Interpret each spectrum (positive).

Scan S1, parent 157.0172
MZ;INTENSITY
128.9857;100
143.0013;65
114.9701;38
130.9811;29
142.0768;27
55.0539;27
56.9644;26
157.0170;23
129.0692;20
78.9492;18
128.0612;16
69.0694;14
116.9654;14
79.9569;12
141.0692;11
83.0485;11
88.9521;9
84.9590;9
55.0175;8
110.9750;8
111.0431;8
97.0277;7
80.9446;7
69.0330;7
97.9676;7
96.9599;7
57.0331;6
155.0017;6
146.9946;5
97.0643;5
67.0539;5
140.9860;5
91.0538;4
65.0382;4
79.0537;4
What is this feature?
Neutral losses: C2H4 to 128.9857, C3H6 to 114.9701. Fragments with one fitting formula: 111.0431 C6H7O2+, 97.0277 C5H5O2+, 83.0485 C5H7O+, 69.0330 C4H5O+, 55.0175 C3H3O+. Elutes at 18.4 min.

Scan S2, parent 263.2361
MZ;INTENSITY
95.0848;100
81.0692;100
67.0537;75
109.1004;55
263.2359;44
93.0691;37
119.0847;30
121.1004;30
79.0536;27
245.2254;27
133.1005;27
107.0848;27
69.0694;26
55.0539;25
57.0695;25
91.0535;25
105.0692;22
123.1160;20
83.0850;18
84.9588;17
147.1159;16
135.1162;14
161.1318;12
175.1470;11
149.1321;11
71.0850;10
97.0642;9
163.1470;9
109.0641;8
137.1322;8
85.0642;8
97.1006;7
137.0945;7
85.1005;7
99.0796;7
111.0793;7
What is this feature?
The ion is C18H31O+. Elutes at 18.4 min.
Fragment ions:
- 55.0539: C4H7+
- 57.0695: C4H9+
- 67.0537: C5H7+
- 69.0694: C5H9+
- 71.0850: C5H11+
- 79.0536: C6H7+
- 81.0692: C6H9+
- 83.0850: C6H11+
- 85.0642: C5H9O+
- 85.1005: C6H13+
- 91.0535: C7H7+
- 93.0691: C7H9+
- 95.0848: C7H11+
- 97.0642: C6H9O+
- 97.1006: C7H13+
- 99.0796: C6H11O+
- 105.0692: C8H9+
- 107.0848: C8H11+
- 109.0641: C7H9O+
- 109.1004: C8H13+
- 111.0793: C7H11O+
- 119.0847: C9H11+
- 121.1004: C9H13+
- 123.1160: C9H15+
- 133.1005: C10H13+
- 135.1162: C10H15+
- 137.0945: C9H13O+
- 137.1322: C10H17+
- 147.1159: C11H15+
- 149.1321: C11H17+
- 161.1318: C12H17+
- 163.1470: C12H19+
- 175.1470: C13H19+ (loss of C5H12O)
- 245.2254: C18H29+ (loss of H2O)
- 263.2359: C18H31O+ (precursor)

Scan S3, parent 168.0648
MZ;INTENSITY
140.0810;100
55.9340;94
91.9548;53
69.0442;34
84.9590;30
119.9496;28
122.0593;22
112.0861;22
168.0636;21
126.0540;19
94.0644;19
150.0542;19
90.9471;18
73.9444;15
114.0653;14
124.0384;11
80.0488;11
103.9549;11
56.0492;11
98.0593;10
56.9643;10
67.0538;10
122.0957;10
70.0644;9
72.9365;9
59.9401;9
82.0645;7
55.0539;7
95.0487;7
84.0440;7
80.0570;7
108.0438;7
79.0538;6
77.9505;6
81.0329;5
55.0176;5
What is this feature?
Best ion formula, uncertain: C8H10NO3+. Much of the strong signal is not assigned to this ion. Elutes at 18.5 min.

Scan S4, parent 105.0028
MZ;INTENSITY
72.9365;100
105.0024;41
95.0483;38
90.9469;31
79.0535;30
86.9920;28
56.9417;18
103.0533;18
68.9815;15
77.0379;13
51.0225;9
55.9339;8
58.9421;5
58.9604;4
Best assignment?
Neutral losses: H2O to 86.9920, 2 H2O to 68.9815. Elutes at 18.4 min.

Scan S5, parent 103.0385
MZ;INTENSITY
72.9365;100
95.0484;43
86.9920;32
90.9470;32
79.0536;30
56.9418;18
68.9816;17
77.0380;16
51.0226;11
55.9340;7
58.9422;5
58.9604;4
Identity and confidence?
Best ion formula, uncertain: C4H7O3+. The call may need more than this one scan. Much of the strong signal is not assigned to this ion. Elutes at 18.5 min.

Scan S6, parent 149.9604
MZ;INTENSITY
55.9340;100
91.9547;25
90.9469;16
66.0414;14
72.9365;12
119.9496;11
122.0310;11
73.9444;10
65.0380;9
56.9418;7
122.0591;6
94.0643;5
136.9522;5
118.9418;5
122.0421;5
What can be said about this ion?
Likely iron adduct ion: FeC2H6O4+. Elutes at 18.4 min.

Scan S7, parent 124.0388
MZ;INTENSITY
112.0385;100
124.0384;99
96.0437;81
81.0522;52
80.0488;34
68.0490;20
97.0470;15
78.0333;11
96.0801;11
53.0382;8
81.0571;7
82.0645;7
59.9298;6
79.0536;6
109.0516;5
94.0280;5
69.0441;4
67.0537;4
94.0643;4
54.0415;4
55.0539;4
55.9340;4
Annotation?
Ion C6H6NO2+, likely [M+H]+ of C6H5NO2; structure open. Elutes at 18.4 min.
Fragment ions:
- 53.0382: C4H5+ (loss of C2HNO2)
- 68.0490: C4H6N+ (loss of C2O2)
- 78.0333: C5H4N+ (loss of CH2O2)
- 80.0488: C5H6N+ (loss of CO2)
- 94.0280: C5H4NO+ (loss of CH2O)
- 96.0437: C5H6NO+ (loss of CO)
- 124.0384: C6H6NO2+ (precursor)

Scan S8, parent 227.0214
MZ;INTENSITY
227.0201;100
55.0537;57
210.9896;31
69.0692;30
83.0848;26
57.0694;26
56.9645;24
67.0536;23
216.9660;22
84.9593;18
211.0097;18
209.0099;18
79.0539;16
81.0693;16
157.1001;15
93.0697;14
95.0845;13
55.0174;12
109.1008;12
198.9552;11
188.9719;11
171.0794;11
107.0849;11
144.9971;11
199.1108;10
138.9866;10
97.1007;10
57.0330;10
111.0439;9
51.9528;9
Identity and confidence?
Tentative formulas, best first: C6H11O7S+ (score 0.54, explains 56%). Assuming C6H11O7S+: peaks explained: 210.9896 C5H7O7S+, 209.0099 C6H9O6S+, 138.9866 C2H3O7+, 111.0439 C6H7O2+, 79.0539 C6H7+, 69.0692 C5H9+, 67.0536 C5H7+, 57.0694 C4H9+, 57.0330 C3H5O+, 55.0537 C4H7+, 55.0174 C3H3O+. Neutral losses: H2O to 209.0099. Elutes at 18.4 min.

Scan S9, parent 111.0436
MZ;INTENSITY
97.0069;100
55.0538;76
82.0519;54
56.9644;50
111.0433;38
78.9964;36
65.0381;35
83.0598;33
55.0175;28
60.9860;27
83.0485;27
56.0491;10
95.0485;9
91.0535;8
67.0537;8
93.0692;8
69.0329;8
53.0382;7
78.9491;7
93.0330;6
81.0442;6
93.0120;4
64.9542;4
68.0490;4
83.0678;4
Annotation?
Ion C6H7O2+, likely [M+H]+ of C6H6O2; structure open. Elutes at 18.4 min.

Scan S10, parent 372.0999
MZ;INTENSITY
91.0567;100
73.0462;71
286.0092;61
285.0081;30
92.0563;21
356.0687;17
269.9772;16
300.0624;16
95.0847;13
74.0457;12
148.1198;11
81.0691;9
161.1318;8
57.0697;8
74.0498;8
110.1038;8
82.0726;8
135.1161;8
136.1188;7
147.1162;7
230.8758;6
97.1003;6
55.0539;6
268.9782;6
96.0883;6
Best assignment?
Fragments with one fitting formula: 161.1318 C12H17+, 147.1162 C11H15+, 135.1161 C10H15+, 97.1003 C7H13+, 95.0847 C7H11+, 81.0691 C6H9+, 57.0697 C4H9+, 55.0539 C4H7+. Elutes at 18.4 min.

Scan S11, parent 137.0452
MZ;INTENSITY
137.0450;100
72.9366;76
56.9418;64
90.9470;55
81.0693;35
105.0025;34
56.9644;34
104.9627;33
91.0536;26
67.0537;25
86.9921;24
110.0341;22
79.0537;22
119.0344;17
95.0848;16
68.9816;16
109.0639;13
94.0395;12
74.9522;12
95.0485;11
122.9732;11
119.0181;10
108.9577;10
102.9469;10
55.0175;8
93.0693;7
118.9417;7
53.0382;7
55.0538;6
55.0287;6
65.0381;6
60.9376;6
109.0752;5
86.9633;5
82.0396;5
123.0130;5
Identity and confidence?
The ion is C5H5N4O+. Much of the strong signal is not assigned to this ion. Elutes at 18.4 min.

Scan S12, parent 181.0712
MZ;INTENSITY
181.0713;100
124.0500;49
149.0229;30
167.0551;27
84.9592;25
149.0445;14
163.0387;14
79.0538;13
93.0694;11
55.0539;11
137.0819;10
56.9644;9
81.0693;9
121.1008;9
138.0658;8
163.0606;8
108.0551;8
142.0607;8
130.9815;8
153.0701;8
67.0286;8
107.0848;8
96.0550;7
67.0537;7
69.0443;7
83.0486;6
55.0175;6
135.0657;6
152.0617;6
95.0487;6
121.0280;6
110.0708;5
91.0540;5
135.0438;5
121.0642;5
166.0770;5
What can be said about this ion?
Ion C7H9N4O2+, likely [M+H]+ of C7H8N4O2; structure open. Elutes at 18.4 min.
Fragment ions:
- 55.0175: C3H3O+
- 55.0539: C4H7+
- 67.0286: C3H3N2+
- 67.0537: C5H7+
- 69.0443: C3H5N2+
- 83.0486: C5H7O+ (loss of C2H2N4O)
- 96.0550: C4H6N3+ (loss of C3H3NO2)
- 108.0551: C5H6N3+ (loss of C2H3NO2)
- 110.0708: C5H8N3+ (loss of C2HNO2)
- 124.0500: C5H6N3O+ (loss of C2H3NO)
- 135.0657: C6H7N4+ (loss of CH2O2)
- 137.0819: C6H9N4+ (loss of CO2)
- 138.0658: C6H8N3O+ (loss of HNCO)
- 142.0607: C5H8N3O2+ (loss of C2HN)
- 149.0445: C6H5N4O+ (loss of CH4O)
- 163.0606: C7H7N4O+ (loss of H2O)
- 167.0551: C6H7N4O2+ (loss of CH2)
- 181.0713: C7H9N4O2+ (precursor)
Possible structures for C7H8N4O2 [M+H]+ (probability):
- Paraxanthine, Cn1c(O)nc2ncn(C)c2c1=O 22%
- Theophylline, Cn1c(=O)c2[nH]cnc2n(C)c1=O 15%
- Theobromine, Cn1cnc2c1c(=O)[nH]c(=O)n2C 5%
- not listed 58%

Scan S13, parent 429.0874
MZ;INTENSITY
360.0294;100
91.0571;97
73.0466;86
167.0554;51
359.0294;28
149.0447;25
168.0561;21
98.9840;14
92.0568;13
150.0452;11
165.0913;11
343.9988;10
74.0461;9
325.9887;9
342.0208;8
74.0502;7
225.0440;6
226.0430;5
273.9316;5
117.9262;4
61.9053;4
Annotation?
Likely siloxane background ion. A better scan would help confirm this. Elutes at 18.4 min.

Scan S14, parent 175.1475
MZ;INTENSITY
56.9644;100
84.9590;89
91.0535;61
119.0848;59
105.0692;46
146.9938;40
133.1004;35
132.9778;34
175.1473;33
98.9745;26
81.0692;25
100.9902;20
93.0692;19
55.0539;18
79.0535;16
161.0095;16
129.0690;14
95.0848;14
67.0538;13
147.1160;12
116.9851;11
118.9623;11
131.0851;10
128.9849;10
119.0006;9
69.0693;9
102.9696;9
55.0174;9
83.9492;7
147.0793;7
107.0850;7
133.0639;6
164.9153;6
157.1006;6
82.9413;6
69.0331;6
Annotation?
The ion is C13H19+. Elutes at 18.5 min.

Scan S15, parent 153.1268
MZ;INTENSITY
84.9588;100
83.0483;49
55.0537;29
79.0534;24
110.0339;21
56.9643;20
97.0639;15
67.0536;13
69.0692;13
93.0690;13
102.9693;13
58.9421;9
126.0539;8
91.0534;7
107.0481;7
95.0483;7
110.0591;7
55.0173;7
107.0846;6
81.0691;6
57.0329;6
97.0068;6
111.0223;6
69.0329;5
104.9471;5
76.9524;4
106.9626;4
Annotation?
Ion C10H17O+, likely [M+H]+ of C10H16O; structure open. Elutes at 18.4 min.
Fragment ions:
- 55.0173: C3H3O+ (loss of C7H14)
- 55.0537: C4H7+ (loss of C6H10O)
- 57.0329: C3H5O+ (loss of C7H12)
- 67.0536: C5H7+ (loss of C5H10O)
- 69.0329: C4H5O+ (loss of C6H12)
- 69.0692: C5H9+ (loss of C5H8O)
- 79.0534: C6H7+ (loss of C4H10O)
- 81.0691: C6H9+ (loss of C4H8O)
- 83.0483: C5H7O+ (loss of C5H10)
- 91.0534: C7H7+ (loss of C3H10O)
- 93.0690: C7H9+ (loss of C3H8O)
- 95.0483: C6H7O+ (loss of C4H10)
- 97.0639: C6H9O+ (loss of C4H8)
- 107.0846: C8H11+ (loss of C2H6O)
Possible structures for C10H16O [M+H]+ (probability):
- 2,4-Decadienal, CCCCCC=CC=CC=O 18%
- dec-1-en-4-yn-3-ol, C=CC(O)C#CCCCCC 5%
- not listed 77%

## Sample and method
Species: Homo sapiens
MS platform: Orbitrap Fusion Lumos
Extract: cold ethanol protein precipitation
Method: C18 HSS T3, positive mode
Material: plasma (NIST RM 8231 suite)
Group: suite 1 material C
Dataset: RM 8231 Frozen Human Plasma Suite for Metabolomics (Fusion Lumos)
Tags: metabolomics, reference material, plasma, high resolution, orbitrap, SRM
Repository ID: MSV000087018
